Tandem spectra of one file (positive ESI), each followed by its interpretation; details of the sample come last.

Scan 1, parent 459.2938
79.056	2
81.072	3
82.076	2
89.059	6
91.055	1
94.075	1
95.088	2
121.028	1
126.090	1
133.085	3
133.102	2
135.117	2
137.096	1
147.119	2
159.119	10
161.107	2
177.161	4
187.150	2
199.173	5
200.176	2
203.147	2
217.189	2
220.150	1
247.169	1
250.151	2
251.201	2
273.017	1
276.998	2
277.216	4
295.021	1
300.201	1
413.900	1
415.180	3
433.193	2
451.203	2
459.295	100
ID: Low-mass fragments fit 135.117 C10H15+, 133.102 C10H13+, 91.055 C7H7+. No confident formula. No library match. tR 4.2 min.

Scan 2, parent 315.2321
79.055	1
85.067	1
93.071	2	C7H9+
95.086	2	C7H11+
97.066	32	C6H9O+
98.068	2
99.079	1
105.069	1
107.087	1
109.065	27	C7H9O+
110.067	2
112.075	3
121.101	1
123.080	6	C8H11O+
133.103	1	C10H13+
141.071	1	C11H9+
145.103	1
147.119	1
169.066	2	C12H9O+
171.122	1
177.124	1
189.128	1	C13H17O+
201.164	1	C15H21+
215.142	1
215.178	1
227.068	1
228.075	2
245.189	2
255.215	1
273.223	1
279.220	2
295.227	1
297.222	8	C21H29O+
298.226	2
313.158	2
315.231	100	C21H31O2+ (precursor)
ID: Likely progesterone, CC(=O)C1CCC2C3CCC4=CC(=O)CCC4(C)C3CCC12C (C21H30O2, [M+H]+). Class: Steroids and steroid derivatives. tR 4.2 min.
Candidates for C21H30O2 [M+H]+, with the chance of each: 82% progesterone, CC(=O)C1CCC2C3CCC4=CC(=O)CCC4(C)C3CCC12C | 18% other

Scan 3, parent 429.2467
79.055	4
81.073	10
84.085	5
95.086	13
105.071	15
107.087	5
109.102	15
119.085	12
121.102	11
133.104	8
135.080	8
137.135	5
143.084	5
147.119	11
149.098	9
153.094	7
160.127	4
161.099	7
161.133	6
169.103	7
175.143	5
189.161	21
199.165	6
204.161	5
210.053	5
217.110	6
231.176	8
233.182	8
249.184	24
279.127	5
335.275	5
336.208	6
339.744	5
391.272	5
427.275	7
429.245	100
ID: Precursor loses C6H12O6 to 249.184. Low-mass fragments fit 161.133 C12H17+, 121.102 C9H13+, 109.102 C8H13+, 95.086 C7H11+, 79.055 C6H7+. No confident formula. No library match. tR 4.2 min.

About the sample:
Species: Homo sapiens
MS platform: maXis
Method: maXis QTOF LC-MS
Data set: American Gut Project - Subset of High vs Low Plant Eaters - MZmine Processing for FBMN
